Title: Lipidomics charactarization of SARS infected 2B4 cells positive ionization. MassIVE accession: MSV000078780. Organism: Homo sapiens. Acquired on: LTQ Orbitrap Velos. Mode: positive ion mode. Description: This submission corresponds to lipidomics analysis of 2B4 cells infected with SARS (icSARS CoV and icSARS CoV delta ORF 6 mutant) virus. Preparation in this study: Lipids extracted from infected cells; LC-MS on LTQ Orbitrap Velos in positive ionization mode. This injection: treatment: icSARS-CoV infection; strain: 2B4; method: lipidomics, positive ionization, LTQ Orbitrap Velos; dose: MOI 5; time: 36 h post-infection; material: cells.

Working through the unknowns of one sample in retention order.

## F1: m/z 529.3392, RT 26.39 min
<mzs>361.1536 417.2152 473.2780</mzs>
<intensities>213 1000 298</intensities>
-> Best ion formula, uncertain: C32H50O4P+. (p = 0.52).
Fragment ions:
  361.1536: C20H26O4P+
  417.2152: C24H34O4P+
  473.2780: C28H42O4P+ (C4H8 lost)

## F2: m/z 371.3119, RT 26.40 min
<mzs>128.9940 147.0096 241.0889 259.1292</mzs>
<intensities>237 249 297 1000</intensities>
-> Ion formula C22H43O4+; adduct and structure open. A better scan would help confirm this. Some main peaks are unassigned, so the spectrum may be mixed.

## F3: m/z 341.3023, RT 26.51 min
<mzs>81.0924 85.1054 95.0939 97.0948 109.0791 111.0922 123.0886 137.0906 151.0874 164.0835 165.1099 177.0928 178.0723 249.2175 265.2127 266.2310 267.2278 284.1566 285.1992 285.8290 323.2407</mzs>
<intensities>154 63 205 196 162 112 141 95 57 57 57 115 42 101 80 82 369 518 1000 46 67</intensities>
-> Best ion formula, uncertain: C21H41O3+. A better scan would help confirm this. Some main peaks are unassigned, so the spectrum may be mixed.

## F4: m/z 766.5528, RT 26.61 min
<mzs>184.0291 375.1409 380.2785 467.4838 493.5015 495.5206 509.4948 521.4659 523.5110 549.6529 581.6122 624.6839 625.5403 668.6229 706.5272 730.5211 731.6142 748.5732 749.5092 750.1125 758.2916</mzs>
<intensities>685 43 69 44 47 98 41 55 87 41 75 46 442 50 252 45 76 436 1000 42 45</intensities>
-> Best ion formula, uncertain: C40H81NO10P+. A better scan would help confirm this. Some main peaks are unassigned, so the spectrum may be mixed.

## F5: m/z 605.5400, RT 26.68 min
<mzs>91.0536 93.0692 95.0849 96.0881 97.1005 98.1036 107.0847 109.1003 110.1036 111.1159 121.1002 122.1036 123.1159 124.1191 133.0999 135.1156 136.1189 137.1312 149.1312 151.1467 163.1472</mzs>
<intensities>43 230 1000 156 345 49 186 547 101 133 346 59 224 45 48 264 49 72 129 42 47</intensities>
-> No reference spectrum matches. Ranked ion formulas (unconfirmed): C34H73N2O6+ (80% of fragment height). Fragments with one fitting formula: 149.1312 C11H17+, 137.1312 C10H17+, 135.1156 C10H15+, 123.1159 C9H15+, 121.1002 C9H13+, 111.1159 C8H15+, 109.1003 C8H13+, 107.0847 C8H11+, 97.1005 C7H13+, 95.0849 C7H11+, 93.0692 C7H9+.

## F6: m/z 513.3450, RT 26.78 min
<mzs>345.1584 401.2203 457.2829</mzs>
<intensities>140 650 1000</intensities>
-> Best ion formula, uncertain: C32H50O3P+. (p = 0.72).
Fragment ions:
  345.1584: C20H26O3P+
  401.2203: C24H34O3P+
  457.2829: C28H42O3P+ (C4H8 lost)
Ranked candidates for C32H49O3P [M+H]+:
  CC(C)COp1oc2c(C(C)(C)C)cc(C(C)(C)C)cc2c2cc(C(C)(C)C)cc(C(C)(C)C)c2o1 (0.12)
  CCCCOp1oc2c(C(C)(C)C)cc(C(C)(C)C)cc2c2cc(C(C)(C)C)cc(C(C)(C)C)c2o1 (in silico) (0.08)
  CC(C)COp1oc2c(CC(C)C)cc(CC(C)C)cc2c2cc(CC(C)C)cc(CC(C)C)c2o1 (0.04)
  other (0.76)

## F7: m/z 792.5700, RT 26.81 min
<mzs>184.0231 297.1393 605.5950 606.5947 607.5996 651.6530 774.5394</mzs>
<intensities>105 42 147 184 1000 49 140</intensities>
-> Tentatively the lipid PS 36:0 (C42H82NO10P, [M+H]+). A better scan would help confirm this. (p = 0.66).
Fragment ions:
  184.0231: C7H6NO5+
  607.5996: C40H79O3+

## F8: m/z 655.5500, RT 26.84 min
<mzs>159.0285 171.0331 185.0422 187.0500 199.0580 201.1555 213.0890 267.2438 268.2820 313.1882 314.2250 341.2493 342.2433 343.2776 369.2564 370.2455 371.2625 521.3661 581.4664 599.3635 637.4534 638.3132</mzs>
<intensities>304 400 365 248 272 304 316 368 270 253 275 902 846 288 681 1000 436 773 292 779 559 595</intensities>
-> Best ion formula, uncertain: C43H73O4+. What was isolated is the M+2 isotope of that ion.

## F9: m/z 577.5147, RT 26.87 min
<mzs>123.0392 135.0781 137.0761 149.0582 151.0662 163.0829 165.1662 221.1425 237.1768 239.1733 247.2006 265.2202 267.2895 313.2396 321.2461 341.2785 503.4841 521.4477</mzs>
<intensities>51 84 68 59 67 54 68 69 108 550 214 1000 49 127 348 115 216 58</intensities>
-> Best ion formula, uncertain: C37H69O4+. A better scan would help confirm this.

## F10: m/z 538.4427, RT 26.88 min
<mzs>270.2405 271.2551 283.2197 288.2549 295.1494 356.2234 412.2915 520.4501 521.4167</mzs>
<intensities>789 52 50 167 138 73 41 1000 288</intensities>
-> Best ion formula, uncertain: C32H60NO5+. A better scan would help confirm this.

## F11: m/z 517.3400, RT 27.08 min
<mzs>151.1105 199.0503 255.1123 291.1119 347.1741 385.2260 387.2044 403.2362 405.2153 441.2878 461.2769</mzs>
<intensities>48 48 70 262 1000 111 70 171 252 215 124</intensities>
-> Best ion formula, uncertain: C31H50O4P+. (p = 0.55).
Fragment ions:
  151.1105: C10H15O+
  199.0503: C9H12O3P+
  255.1123: C13H20O3P+
  291.1119: C16H20O3P+
  347.1741: C20H28O3P+
  387.2044: C23H32O3P+
  403.2362: C24H36O3P+
  405.2153: C23H34O4P+
  461.2769: C27H42O4P+ (C4H8 lost)

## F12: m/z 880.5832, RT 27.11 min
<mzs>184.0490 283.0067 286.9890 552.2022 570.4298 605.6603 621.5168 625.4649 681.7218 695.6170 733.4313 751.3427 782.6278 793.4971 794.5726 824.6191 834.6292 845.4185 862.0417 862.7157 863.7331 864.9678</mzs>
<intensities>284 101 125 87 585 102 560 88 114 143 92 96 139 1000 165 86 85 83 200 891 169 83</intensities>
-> Best ion formula, uncertain: C45H87NO13P+.

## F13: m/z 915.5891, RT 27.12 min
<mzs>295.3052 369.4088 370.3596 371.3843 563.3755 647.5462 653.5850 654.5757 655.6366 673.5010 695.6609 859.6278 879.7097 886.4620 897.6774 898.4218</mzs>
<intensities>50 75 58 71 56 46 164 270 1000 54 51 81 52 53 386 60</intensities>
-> Best ion formula, uncertain: C49H88O13P+. A better scan would help confirm this.

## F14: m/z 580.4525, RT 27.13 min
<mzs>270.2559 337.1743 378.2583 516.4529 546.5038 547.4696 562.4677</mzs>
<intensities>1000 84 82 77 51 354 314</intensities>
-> Best ion formula, uncertain: C34H62NO6+. A better scan would help confirm this.

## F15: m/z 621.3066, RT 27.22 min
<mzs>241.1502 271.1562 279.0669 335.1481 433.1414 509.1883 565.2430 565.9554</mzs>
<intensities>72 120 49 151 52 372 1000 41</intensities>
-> Best ion formula, uncertain: C33H51O7P2+. A better scan would help confirm this. (p = 0.59).
Fragment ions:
  271.1562: C11H29O3P2+
  565.2430: C29H43O7P2+ (C4H8 lost)
Ranked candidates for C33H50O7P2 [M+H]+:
  CC(C)(C)c1ccc(OP2OCC3(CO2)COP(=O)(Oc2ccc(C(C)(C)C)cc2C(C)(C)C)OC3)c(C(C)(C)C)c1 (0.19)
  other (0.81)

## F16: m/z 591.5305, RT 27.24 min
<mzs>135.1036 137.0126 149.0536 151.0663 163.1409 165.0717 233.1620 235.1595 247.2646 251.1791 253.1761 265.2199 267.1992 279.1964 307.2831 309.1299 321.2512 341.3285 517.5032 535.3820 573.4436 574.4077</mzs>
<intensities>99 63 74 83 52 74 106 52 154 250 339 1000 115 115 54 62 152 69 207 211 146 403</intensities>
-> Ion formula C38H71O4+; adduct and structure open. A better scan would help confirm this.

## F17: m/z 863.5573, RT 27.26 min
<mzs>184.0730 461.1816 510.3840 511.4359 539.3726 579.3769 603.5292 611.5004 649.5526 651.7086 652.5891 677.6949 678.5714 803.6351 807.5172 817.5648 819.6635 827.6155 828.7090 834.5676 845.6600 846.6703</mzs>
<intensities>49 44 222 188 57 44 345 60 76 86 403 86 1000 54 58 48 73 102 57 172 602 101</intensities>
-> Best ion formula, uncertain: C45H84O13P+.

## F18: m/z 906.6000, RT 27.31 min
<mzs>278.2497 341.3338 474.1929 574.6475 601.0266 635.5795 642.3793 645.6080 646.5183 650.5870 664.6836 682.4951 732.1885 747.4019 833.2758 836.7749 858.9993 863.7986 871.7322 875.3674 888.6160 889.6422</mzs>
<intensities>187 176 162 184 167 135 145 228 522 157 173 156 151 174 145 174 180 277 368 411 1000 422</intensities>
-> Best ion formula, uncertain: C47H89NO13P+. Another ion of the same compound would help confirm this. Some main peaks are unassigned, so the spectrum may be mixed.

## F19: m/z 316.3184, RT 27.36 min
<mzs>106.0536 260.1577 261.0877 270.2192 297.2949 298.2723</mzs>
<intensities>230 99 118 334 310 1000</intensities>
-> Best ion formula, uncertain: C19H42NO2+. A better scan would help confirm this.

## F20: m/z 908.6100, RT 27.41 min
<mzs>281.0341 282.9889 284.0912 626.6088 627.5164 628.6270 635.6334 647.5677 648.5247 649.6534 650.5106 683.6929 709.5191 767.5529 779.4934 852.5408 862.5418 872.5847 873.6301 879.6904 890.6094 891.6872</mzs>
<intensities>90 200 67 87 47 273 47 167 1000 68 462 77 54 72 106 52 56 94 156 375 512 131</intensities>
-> Best ion formula, uncertain: C47H91NO13P+. Another ion of the same compound would help confirm this.

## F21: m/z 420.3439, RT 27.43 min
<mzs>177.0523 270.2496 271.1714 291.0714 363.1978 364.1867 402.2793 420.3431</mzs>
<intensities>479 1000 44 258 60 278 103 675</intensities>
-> Best ion formula, uncertain: C26H46NO3+. A better scan would help confirm this. Some main peaks are unassigned, so the spectrum may be mixed.

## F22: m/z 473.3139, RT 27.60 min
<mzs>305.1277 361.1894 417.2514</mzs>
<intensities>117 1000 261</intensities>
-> Best ion formula, uncertain: C29H46O3P+. Class: Benzene and substituted derivatives. (p = 0.72).
Fragment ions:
  305.1277: C17H22O3P+
  361.1894: C21H30O3P+
  417.2514: C25H38O3P+ (C4H8 lost)
Ranked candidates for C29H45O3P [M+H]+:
  CC(C)(C)c1ccc(OP(C)(=O)Oc2ccc(C(C)(C)C)cc2C(C)(C)C)c(C(C)(C)C)c1 (0.30)
  bis(2,4-ditert-butylphenyl) methyl phosphite, COP(Oc1ccc(C(C)(C)C)cc1C(C)(C)C)Oc1ccc(C(C)(C)C)cc1C(C)(C)C (0.11)
  Cc1cc(C(C)(C)C)c(OP(O)Oc2ccc(C(C)(C)C)cc2C(C)(C)C)c(C(C)(C)C)c1 (0.04)
  Cc1cc(C(C)(C)C)cc(C(C)(C)C)c1OP(O)Oc1ccc(C(C)(C)C)cc1C(C)(C)C (0.03)
  other (0.52)
